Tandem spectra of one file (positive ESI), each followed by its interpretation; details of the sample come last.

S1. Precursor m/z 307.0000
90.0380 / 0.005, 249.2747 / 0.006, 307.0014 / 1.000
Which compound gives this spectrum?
Ion formula probably C10H9ClN4NaO2S+. This ion alone may not settle the call. Retention time: 135 s.

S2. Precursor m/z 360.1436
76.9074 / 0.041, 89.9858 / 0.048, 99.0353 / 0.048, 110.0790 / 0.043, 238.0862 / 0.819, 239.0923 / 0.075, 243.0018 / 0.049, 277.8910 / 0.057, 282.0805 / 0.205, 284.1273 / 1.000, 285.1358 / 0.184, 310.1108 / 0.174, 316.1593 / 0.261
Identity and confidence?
Formula candidates: C19H22NO6+, score 0.88. If C19H22NO6+: assigned ions: 284.1273 C17H18NO3+, 238.0862 C15H12NO2+. Retention time: 122 s.

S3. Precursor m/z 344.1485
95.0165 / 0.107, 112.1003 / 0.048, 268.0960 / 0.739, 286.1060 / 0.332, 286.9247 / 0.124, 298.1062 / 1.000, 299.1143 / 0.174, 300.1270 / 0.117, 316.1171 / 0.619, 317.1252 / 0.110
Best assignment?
Likely formula C19H21NO5 ([M+H]+, ion C19H22NO5+). Retention time: 254 s.
Peaks: 317.1252: C17H19NO5+•; 316.1171: C17H18NO5+ (loss of C2H4); 299.1143: C17H17NO4+•; 298.1062: C17H16NO4+ (loss of C2H6O); 286.1060: C16H16NO4+ (loss of C3H6O); 268.0960: C16H14NO3+ (loss of C3H8O2)

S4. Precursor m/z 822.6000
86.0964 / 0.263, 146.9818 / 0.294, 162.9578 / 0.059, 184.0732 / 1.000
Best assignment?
Ion formula probably C47H85NO8P+. Retention time: 448 s.
Peaks: 184.0732: C5H15NO4P+; 86.0964: C5H12N+

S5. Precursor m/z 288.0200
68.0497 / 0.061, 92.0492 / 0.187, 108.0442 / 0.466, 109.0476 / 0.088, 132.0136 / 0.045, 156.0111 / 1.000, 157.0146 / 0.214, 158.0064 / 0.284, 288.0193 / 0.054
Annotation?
Tentatively Cc1onc(NS(=O)(=O)c2ccc(N)cc2)c1Cl (C10H10ClN3O3S, [M+H]+). Retention time: 135 s.
Peaks: 288.0193: precursor; 156.0111: C6H6NO2S+; 108.0442: C6H6NO+; 92.0492: C6H6N+; 68.0497: C4H6N+
Structure candidates for C10H10ClN3O3S [M+H]+, most likely first: Cc1onc(NS(=O)(=O)c2ccc(N)cc2)c1Cl (0.67); other (0.33)

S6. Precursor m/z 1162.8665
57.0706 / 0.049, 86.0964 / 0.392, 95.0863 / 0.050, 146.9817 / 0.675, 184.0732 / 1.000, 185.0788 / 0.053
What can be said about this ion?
No annotation. Retention time: 333 s.

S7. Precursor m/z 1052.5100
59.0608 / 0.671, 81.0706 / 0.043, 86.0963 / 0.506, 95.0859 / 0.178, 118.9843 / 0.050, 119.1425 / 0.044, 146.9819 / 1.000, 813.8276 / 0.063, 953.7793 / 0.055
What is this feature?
No confident match or formula. Retention time: 455 s.

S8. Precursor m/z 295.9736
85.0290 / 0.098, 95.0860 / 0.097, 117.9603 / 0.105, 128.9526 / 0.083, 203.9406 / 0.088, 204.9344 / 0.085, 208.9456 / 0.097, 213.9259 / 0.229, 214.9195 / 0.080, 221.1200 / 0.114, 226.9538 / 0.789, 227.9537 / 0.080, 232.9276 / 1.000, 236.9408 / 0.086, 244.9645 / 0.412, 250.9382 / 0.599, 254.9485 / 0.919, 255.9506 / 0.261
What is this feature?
Likely inorganic or metal-containing ion. Retention time: 283 s.

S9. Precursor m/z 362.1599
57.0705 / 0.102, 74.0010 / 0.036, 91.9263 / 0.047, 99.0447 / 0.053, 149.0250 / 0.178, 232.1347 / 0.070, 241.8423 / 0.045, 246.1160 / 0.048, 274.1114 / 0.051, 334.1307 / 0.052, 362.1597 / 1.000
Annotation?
Mass differences fit C2H4 to 334.1307. Retention time: 273 s.

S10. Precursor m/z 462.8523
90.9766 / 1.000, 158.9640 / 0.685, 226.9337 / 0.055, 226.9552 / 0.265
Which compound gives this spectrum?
Probably not a sample metabolite as such: salt cluster ion, C4H8O10Cl2Na6K+. Retention time: 383 s.

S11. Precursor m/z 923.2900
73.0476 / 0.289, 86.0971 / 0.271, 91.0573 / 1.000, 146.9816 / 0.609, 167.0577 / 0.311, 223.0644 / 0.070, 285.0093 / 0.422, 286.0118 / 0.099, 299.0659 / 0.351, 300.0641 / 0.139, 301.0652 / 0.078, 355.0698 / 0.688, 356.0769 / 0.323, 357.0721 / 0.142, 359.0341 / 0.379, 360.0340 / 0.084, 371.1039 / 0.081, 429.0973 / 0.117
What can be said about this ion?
Likely siloxane background ion. Retention time: 458 s.

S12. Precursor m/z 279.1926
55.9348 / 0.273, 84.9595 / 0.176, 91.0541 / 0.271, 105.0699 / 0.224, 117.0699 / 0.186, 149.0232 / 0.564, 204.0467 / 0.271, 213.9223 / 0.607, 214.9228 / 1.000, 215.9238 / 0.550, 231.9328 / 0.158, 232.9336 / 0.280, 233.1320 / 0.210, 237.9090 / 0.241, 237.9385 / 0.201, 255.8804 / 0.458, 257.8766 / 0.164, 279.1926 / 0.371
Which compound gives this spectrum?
Not annotated. Retention time: 476 s.

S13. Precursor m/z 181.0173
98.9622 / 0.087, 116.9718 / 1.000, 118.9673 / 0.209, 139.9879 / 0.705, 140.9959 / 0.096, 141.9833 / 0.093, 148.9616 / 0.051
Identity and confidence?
Likely inorganic or metal-containing ion. Retention time: 340 s.

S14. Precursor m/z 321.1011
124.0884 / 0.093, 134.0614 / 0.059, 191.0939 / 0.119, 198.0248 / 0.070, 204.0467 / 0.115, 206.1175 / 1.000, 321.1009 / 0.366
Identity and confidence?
Likely N4-Acetylsulfamethazine, CC(=O)Nc1ccc(S(=O)(=O)Nc2nc(C)cc(C)n2)cc1 (C14H16N4O3S, [M+H]+). Likely class: Benzene and substituted derivatives. Retention time: 128 s.
Peaks: 321.1009: precursor; 206.1175: C12H16NO2+; 204.0467: C11H10NOS+; 191.0939: C11H13NO2+•
Structure candidates for C14H16N4O3S [M+H]+, most likely first: N4-Acetylsulfamethazine, CC(=O)Nc1ccc(S(=O)(=O)Nc2nc(C)cc(C)n2)cc1 (0.74); CC(=O)Nc1ccc(S(=O)(=O)Nc2cc(C)nc(C)n2)cc1 (0.07); other (0.19)

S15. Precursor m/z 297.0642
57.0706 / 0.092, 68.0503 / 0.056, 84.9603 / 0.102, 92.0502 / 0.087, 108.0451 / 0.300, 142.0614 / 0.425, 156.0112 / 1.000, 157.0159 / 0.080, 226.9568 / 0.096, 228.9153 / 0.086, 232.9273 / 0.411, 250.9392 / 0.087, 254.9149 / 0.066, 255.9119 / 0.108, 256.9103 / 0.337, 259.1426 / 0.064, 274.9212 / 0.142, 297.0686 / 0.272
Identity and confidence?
No confident match or formula. Retention time: 47 s.

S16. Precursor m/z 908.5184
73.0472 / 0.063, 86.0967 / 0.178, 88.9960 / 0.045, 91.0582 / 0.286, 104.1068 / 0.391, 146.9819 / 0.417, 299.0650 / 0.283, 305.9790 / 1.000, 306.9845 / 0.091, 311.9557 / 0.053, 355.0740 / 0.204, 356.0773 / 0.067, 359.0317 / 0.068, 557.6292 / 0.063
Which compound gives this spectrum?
No confident match or formula. Retention time: 358 s.

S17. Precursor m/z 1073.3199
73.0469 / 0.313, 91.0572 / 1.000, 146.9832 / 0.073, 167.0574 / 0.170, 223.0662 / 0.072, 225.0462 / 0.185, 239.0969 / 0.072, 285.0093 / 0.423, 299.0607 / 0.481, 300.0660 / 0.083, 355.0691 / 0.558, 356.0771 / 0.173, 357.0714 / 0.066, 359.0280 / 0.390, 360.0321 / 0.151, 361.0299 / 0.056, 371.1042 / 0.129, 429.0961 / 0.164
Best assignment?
Likely siloxane background ion. Retention time: 453 s.

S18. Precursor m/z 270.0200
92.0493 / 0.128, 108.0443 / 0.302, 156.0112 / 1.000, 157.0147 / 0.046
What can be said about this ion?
Not annotated. Retention time: 119 s.

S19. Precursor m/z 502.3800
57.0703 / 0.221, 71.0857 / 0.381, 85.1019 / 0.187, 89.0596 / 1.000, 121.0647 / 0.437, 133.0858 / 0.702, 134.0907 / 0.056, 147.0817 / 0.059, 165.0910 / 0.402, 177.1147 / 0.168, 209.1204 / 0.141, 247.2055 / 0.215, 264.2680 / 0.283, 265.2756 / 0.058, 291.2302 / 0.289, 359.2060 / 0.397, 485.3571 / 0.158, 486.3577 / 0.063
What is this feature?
Unknown. Retention time: 318 s.

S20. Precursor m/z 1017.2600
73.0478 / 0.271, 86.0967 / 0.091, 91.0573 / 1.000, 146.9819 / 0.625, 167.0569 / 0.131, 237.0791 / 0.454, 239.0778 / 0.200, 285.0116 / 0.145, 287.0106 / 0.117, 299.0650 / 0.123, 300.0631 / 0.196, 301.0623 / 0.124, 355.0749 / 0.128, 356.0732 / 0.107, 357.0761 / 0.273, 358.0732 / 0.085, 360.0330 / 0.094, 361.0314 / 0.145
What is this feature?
Unknown. Retention time: 457 s.

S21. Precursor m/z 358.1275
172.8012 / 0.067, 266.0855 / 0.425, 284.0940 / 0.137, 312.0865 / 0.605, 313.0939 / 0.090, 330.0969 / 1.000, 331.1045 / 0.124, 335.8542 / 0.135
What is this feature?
Likely formula C19H19NO6 ([M+H]+, ion C19H20NO6+). Retention time: 220 s.
Peaks: 331.1045: C17H17NO6+•; 330.0969: C17H16NO6+ (loss of C2H4); 312.0865: C17H14NO5+ (loss of C2H6O)
Structure candidates for C19H19NO6 [M+H]+, most likely first: CCOC(=O)c1cn2c(cc1=O)-c1cc3c(cc1CC2)OCC(O)CO3 (0.10); other (0.90)

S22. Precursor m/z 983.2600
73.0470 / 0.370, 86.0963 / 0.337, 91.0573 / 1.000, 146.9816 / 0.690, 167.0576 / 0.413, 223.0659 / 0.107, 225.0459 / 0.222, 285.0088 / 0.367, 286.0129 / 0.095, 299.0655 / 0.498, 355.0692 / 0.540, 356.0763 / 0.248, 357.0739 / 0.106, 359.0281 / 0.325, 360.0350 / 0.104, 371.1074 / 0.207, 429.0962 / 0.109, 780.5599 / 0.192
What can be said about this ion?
Unknown. Retention time: 385 s.

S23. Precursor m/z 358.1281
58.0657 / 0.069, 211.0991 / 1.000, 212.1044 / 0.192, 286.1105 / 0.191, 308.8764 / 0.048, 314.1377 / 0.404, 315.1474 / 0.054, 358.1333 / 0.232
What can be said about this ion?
Mass differences fit CO2 to 314.1377. Formula candidates: C14H25NNaO6S+, score 0.15. Retention time: 103 s.

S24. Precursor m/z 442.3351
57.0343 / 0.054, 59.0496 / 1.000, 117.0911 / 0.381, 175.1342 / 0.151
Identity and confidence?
Likely PPG (7), CC(O)COC(C)COC(C)COC(C)COC(C)COC(C)COC(C)CO (C21H44O8, [M+NH4]+). Likely class: Organooxygen compounds. Retention time: 218 s.
Peaks: 117.0911: C6H13O2+; 59.0496: C3H7O+; 57.0343: C3H5O+
Structure candidates for C21H44O8 [M+NH4]+, most likely first: PPG (7), CC(O)COC(C)COC(C)COC(C)COC(C)COC(C)COC(C)CO (0.85); CC(O)COCC(C)OCC(C)OCC(C)OCC(C)OCC(C)OCC(C)O (0.03); other (0.12)

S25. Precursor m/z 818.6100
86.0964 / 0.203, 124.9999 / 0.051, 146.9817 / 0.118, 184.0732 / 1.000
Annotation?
Likely formula C48H84NO7P ([M+H]+, ion C48H85NO7P+). Likely class: Glycerophospholipids. Retention time: 334 s.
Peaks: 184.0732: C5H15NO4P+; 124.9999: C2H6O4P+; 86.0964: C5H12N+

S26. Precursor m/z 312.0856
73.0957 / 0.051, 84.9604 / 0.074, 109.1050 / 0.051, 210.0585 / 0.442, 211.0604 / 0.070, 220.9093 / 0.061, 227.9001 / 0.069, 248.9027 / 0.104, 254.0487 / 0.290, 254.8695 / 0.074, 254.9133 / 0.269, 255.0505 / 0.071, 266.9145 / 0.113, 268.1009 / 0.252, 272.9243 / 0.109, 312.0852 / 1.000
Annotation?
Ion formula probably C15H15NNaO5+. This ion alone may not settle the call. Some main peaks are unassigned, so the spectrum may be mixed. Retention time: 52 s.

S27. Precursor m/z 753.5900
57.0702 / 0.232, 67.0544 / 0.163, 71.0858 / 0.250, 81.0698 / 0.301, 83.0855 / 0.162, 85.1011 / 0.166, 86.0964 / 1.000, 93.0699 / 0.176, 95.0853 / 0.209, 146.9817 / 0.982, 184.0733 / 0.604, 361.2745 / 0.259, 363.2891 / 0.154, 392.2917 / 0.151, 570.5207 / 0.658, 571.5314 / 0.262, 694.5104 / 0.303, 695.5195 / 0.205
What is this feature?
Ion formula probably C41H83N2NaO6P+. A better scan would help confirm this. Retention time: 463 s.
Peaks: 694.5104: C38H74NNaO6P+ (loss of C3H9N); 146.9817: C2H5NaO4P+; 95.0853: C7H11+; 93.0699: C7H9+; 86.0964: C5H12N+; 85.1011: C6H13+; 83.0855: C6H11+; 81.0698: C6H9+; 71.0858: C5H11+; 67.0544: C5H7+; 57.0702: C4H9+

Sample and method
Mass spectrometer: Q Exactive
Preparation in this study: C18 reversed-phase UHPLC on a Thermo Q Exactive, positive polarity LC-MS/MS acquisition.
Method: C18 RP-UHPLC, positive mode, Q Exactive
Run type: standard
Dataset: ONR HumanStudy
